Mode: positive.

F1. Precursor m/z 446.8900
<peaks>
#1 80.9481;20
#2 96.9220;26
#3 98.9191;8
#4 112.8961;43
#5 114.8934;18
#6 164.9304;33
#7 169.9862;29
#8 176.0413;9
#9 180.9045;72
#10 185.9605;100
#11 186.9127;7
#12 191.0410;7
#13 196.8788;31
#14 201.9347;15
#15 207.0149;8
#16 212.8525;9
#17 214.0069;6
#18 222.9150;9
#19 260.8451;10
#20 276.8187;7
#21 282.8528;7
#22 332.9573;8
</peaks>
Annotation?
Reads as inorganic or metal-containing ion. (p = 0.65). Eluted at 0.3 min.

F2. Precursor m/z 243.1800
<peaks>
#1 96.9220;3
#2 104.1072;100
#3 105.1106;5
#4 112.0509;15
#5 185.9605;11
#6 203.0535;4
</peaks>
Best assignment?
Fragments with one fitting formula: 112.0509 C4H6N3O+, 104.1072 C5H14NO+. Possible markers: 104.1072 (choline). Formula: undetermined. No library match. Eluted at 0.3 min.

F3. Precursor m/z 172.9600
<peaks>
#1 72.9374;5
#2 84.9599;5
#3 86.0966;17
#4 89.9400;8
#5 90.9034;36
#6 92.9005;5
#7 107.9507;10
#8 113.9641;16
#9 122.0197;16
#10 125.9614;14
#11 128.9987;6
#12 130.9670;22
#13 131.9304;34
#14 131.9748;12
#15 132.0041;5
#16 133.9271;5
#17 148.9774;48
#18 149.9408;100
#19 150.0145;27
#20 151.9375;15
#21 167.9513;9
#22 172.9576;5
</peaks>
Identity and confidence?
Reads as inorganic or metal-containing ion. (p = 0.80). Eluted at 0.7 min.

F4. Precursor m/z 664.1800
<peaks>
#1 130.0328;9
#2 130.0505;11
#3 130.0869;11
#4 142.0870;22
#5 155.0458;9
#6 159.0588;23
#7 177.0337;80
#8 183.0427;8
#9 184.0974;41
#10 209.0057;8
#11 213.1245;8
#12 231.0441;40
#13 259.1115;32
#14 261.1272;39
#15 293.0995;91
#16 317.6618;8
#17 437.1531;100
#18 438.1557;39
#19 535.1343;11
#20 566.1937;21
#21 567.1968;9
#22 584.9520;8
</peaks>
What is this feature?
Fragments with one fitting formula: 155.0458 C6H7N2O3+, 142.0870 C7H12NO2+, 130.0869 C6H12NO2+, 130.0505 C5H8NO3+. Formula: undetermined. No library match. Eluted at 0.7 min.

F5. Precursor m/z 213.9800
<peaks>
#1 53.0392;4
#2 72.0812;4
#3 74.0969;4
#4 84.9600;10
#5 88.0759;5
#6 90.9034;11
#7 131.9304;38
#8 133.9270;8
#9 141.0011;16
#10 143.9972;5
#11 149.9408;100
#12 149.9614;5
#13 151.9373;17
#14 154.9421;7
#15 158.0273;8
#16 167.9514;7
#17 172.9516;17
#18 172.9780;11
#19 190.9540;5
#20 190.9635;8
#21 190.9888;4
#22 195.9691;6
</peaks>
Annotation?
Reads as inorganic or metal-containing ion. (p = 0.80). Eluted at 0.9 min.

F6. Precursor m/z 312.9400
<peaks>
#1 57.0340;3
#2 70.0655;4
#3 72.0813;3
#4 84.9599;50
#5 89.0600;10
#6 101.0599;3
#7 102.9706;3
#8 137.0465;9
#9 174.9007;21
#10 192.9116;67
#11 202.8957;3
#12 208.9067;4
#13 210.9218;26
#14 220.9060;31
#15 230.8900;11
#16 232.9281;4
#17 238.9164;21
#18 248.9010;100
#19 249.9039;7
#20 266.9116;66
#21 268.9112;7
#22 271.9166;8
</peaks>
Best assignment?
Reads as inorganic or metal-containing ion. (p = 0.80). Eluted at 1.2 min.

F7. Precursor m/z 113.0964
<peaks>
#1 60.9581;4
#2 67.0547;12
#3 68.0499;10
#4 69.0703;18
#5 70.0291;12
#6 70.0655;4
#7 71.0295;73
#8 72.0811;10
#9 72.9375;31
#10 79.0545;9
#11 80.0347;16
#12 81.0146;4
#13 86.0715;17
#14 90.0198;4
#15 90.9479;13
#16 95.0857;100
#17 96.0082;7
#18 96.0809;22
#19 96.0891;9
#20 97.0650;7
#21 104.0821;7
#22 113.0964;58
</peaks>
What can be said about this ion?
Ion C7H13O+, likely [M+H]+ of C7H12O; structure open. Eluted at 1.4 min.

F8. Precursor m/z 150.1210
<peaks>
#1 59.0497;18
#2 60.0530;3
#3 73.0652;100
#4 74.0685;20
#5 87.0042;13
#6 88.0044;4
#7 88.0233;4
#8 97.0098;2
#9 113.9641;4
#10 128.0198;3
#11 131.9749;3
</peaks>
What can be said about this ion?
Ion C7H17O3+, likely [M+H]+ of C7H16O3; structure open. The selected precursor is its M+1 isotope peak. (p = 0.76). Eluted at 1.6 min.

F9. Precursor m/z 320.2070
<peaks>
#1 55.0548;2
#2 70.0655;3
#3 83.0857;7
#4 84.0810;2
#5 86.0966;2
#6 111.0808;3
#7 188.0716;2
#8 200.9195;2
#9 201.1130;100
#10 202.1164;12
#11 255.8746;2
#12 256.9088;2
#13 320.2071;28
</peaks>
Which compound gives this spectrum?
Formula candidates: C15H30NO6+ (score 0.78, explains 64%). If C15H30NO6+: main product ions: 201.1130 C10H17O4+, 83.0857 C6H11+. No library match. Eluted at 1.8 min.

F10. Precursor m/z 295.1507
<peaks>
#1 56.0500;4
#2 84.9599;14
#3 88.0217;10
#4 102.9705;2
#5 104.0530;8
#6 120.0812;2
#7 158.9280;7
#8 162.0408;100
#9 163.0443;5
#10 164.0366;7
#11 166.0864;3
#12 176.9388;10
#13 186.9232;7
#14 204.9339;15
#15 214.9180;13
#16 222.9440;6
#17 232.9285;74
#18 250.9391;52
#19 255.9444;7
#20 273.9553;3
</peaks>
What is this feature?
Best ion formula, uncertain: C11H23N2O7+. This spectrum alone may not be enough to confirm it. Some main peaks are unassigned, so the spectrum may be mixed. Eluted at 2.0 min.

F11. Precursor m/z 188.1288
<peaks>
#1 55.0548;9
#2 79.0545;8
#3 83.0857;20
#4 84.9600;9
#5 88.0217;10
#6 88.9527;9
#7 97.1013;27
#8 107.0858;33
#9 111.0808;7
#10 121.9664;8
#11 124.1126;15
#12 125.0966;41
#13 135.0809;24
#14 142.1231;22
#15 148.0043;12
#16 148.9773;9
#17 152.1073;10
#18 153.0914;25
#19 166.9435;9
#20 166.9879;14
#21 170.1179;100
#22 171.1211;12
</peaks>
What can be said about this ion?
[M+H]+ of C9H17NO3; best candidate, uncertain: 9-amino-9-oxononanoic acid, NC(=O)CCCCCCCC(=O)O. Likely class: Fatty Acyls. (p = 0.50). Eluted at 2.1 min.
Annotated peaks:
55.0548 C4H7+
79.0545 C6H7+
83.0857 C6H11+
97.1013 C7H13+ (loss of C2H5NO3)
107.0858 C8H11+ (loss of CH7NO3)
111.0808 C7H11O+ (loss of C2H7NO2)
124.1126 C8H14N+ (loss of CH2O2 + H2O)
125.0966 C8H13O+ (loss of CH5NO2)
135.0809 C9H11O+ (loss of 2 H2O + NH3)
142.1231 C8H16NO+ (loss of CH2O2)
152.1073 C9H14NO+ (loss of 2 H2O)
153.0914 C9H13O2+ (loss of H2O + NH3)
170.1179 C9H16NO2+ (loss of H2O)
Possible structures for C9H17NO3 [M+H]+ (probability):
9-amino-9-oxononanoic acid, NC(=O)CCCCCCCC(=O)O (0.50)
8-amino-7-oxononanoic acid, CC(N)C(=O)CCCCCC(=O)O (0.07)
8-amino-2-methyl-8-oxooctanoic acid, CC(CCCCCC(N)=O)C(=O)O (0.05)
other (0.38)

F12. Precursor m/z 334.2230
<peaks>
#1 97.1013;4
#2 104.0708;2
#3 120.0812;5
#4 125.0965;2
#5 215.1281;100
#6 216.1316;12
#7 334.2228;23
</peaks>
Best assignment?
Formula candidates: C16H32NO6+ (score 0.83, explains 87%). If C16H32NO6+: assigned ions: 215.1281 C11H19O4+, 120.0812 C8H10N+, 97.1013 C7H13+. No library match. Eluted at 2.2 min.

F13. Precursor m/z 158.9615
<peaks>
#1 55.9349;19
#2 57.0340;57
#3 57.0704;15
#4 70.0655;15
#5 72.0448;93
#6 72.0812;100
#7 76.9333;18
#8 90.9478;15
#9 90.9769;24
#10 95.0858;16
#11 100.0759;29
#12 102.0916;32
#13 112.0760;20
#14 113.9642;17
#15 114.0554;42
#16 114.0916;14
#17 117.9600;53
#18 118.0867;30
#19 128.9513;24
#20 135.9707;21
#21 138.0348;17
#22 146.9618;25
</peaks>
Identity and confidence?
Neutral losses: CH2O to 128.9513. Formula: undetermined. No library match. Eluted at 3.3 min.

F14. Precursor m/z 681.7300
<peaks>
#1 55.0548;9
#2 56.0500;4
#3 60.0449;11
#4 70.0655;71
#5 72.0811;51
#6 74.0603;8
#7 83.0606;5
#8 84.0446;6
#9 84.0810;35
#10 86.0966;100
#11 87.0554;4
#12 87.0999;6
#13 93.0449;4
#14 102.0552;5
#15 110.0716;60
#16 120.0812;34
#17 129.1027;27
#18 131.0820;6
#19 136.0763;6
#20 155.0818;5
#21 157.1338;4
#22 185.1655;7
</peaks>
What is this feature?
Fragments with one fitting formula: 136.0763 C8H10NO+, 131.0820 C5H11N2O2+, 129.1027 C6H13N2O+, 120.0812 C8H10N+, 110.0716 C5H8N3+, 86.0966 C5H12N+, 84.0810 C5H10N+, 84.0446 C4H6NO+, 74.0603 C3H8NO+, 72.0811 C4H10N+, 70.0655 C4H8N+, 60.0449 C2H6NO+, 55.0548 C4H7+. Possible markers: 120.0812 (phenylalanine immonium), 110.0716 (histidine immonium), 86.0966 (leucine or isoleucine immonium). Formula: undetermined. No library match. Eluted at 3.7 min.

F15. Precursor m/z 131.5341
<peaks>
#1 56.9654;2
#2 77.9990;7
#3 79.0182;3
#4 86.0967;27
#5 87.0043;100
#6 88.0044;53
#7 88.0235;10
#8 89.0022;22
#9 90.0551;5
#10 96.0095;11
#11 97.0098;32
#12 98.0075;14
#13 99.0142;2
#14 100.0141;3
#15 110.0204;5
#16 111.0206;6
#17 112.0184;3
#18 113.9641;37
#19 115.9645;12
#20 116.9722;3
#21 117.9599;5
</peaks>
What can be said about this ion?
Formula: undetermined. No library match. Eluted at 3.7 min.

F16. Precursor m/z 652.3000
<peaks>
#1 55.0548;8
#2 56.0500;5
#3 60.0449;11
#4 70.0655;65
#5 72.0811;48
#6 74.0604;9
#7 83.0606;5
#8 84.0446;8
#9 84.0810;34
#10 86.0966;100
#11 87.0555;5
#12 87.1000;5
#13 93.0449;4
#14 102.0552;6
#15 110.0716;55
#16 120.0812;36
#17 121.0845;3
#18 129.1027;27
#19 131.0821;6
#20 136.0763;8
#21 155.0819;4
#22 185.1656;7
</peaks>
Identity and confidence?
Fragments with one fitting formula: 136.0763 C8H10NO+, 131.0821 C5H11N2O2+, 129.1027 C6H13N2O+, 120.0812 C8H10N+, 110.0716 C5H8N3+, 102.0552 C4H8NO2+, 87.0555 C3H7N2O+, 86.0966 C5H12N+, 84.0810 C5H10N+, 84.0446 C4H6NO+, 74.0604 C3H8NO+, 72.0811 C4H10N+, 70.0655 C4H8N+, 60.0449 C2H6NO+, 55.0548 C4H7+. Possible markers: 120.0812 (phenylalanine immonium), 110.0716 (histidine immonium), 86.0966 (leucine or isoleucine immonium). Formula: undetermined. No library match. Eluted at 3.7 min.

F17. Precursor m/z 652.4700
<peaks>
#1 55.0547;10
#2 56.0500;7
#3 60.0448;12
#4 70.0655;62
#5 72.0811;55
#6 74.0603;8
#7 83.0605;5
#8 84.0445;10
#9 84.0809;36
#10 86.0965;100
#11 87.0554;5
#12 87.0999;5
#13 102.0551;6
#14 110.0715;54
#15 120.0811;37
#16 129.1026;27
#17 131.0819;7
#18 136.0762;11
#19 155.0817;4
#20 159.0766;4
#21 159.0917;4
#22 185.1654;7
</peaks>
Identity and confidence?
Fragments with one fitting formula: 136.0762 C8H10NO+, 131.0819 C5H11N2O2+, 129.1026 C6H13N2O+, 120.0811 C8H10N+, 110.0715 C5H8N3+, 102.0551 C4H8NO2+, 87.0554 C3H7N2O+, 86.0965 C5H12N+, 84.0809 C5H10N+, 84.0445 C4H6NO+, 74.0603 C3H8NO+, 72.0811 C4H10N+, 70.0655 C4H8N+, 60.0448 C2H6NO+, 56.0500 C3H6N+, 55.0547 C4H7+. Possible markers: 120.0811 (phenylalanine immonium), 110.0715 (histidine immonium), 86.0965 (leucine or isoleucine immonium). Formula candidates: C39H62N3O5+ (score 0.25, explains 97%). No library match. Eluted at 3.9 min.

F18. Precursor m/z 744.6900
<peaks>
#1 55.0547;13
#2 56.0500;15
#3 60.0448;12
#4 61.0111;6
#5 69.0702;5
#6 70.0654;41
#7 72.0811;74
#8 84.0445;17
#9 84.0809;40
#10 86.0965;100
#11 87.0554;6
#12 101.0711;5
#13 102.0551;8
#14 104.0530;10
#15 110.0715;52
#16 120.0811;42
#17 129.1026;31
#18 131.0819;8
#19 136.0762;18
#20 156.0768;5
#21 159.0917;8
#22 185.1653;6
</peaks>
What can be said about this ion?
Fragments with one fitting formula: 159.0917 C10H11N2+, 136.0762 C8H10NO+, 131.0819 C5H11N2O2+, 129.1026 C6H13N2O+, 120.0811 C8H10N+, 110.0715 C5H8N3+, 102.0551 C4H8NO2+, 101.0711 C4H9N2O+, 87.0554 C3H7N2O+, 86.0965 C5H12N+, 84.0809 C5H10N+, 84.0445 C4H6NO+, 72.0811 C4H10N+, 70.0654 C4H8N+, 69.0702 C5H9+, 60.0448 C2H6NO+, 56.0500 C3H6N+, 55.0547 C4H7+. Possible markers: 136.0762 (tyrosine immonium), 120.0811 (phenylalanine immonium), 110.0715 (histidine immonium). Formula: undetermined. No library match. Eluted at 3.9 min.

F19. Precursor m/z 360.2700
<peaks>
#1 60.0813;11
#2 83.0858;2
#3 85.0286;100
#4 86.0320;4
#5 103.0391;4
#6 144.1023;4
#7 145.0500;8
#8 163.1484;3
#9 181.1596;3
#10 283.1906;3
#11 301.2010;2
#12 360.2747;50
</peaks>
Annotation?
Fragments with one fitting formula: 145.0500 C6H9O4+, 85.0286 C4H5O2+, 60.0813 C3H10N+. Possible markers: 85.0286 (the acylcarnitine marker). Formula: undetermined. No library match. Eluted at 4.0 min.

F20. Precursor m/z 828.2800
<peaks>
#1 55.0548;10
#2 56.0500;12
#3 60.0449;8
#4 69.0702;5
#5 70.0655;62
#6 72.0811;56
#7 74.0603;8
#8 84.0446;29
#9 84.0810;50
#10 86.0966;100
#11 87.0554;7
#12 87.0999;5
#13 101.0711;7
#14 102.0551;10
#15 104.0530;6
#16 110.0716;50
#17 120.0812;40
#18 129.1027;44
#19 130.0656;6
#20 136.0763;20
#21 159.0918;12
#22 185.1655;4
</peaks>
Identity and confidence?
Fragments with one fitting formula: 159.0918 C10H11N2+, 136.0763 C8H10NO+, 130.0656 C9H8N+, 129.1027 C6H13N2O+, 120.0812 C8H10N+, 110.0716 C5H8N3+, 102.0551 C4H8NO2+, 101.0711 C4H9N2O+, 87.0554 C3H7N2O+, 86.0966 C5H12N+, 84.0810 C5H10N+, 84.0446 C4H6NO+, 74.0603 C3H8NO+, 72.0811 C4H10N+, 70.0655 C4H8N+, 60.0449 C2H6NO+, 56.0500 C3H6N+, 55.0548 C4H7+. Possible markers: 136.0763 (tyrosine immonium), 120.0812 (phenylalanine immonium), 110.0716 (histidine immonium). Formula: undetermined. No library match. Eluted at 4.0 min.

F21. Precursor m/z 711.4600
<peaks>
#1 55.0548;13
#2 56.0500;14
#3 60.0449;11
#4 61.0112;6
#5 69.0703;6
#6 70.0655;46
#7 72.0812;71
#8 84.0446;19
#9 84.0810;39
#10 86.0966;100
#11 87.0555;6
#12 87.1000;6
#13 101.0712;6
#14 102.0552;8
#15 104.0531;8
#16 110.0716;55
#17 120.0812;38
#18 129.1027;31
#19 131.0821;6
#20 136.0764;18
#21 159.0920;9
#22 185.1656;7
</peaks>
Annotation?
Fragments with one fitting formula: 159.0920 C10H11N2+, 136.0764 C8H10NO+, 131.0821 C5H11N2O2+, 129.1027 C6H13N2O+, 120.0812 C8H10N+, 110.0716 C5H8N3+, 102.0552 C4H8NO2+, 101.0712 C4H9N2O+, 87.0555 C3H7N2O+, 86.0966 C5H12N+, 84.0810 C5H10N+, 84.0446 C4H6NO+, 72.0812 C4H10N+, 70.0655 C4H8N+, 69.0703 C5H9+, 60.0449 C2H6NO+, 56.0500 C3H6N+, 55.0548 C4H7+. Possible markers: 136.0764 (tyrosine immonium), 120.0812 (phenylalanine immonium), 110.0716 (histidine immonium). Formula: undetermined. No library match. Eluted at 4.1 min.

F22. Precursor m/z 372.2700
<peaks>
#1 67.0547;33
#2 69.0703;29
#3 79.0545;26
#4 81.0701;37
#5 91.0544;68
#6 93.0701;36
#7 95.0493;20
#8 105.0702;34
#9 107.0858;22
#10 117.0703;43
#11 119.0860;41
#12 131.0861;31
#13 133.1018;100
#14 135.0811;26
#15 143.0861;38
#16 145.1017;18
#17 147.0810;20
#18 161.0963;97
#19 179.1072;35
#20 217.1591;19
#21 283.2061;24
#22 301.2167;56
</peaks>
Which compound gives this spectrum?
Fragments with one fitting formula: 145.1017 C11H13+, 143.0861 C11H11+, 135.0811 C9H11O+, 133.1018 C10H13+, 131.0861 C10H11+, 119.0860 C9H11+, 117.0703 C9H9+, 107.0858 C8H11+, 105.0702 C8H9+, 95.0493 C6H7O+, 93.0701 C7H9+, 91.0544 C7H7+, 81.0701 C6H9+, 79.0545 C6H7+, 69.0703 C5H9+, 67.0547 C5H7+. Possible markers: 91.0544 (benzyl or tropylium). Formula: undetermined. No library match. Eluted at 4.1 min.

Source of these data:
Sample origin: Mus musculus
MS platform: Q Exactive
Study design: Mice were raised for 10 weeks under normal oxygen or intermittent hypoxia.
Material: pulmonary artery
Dataset: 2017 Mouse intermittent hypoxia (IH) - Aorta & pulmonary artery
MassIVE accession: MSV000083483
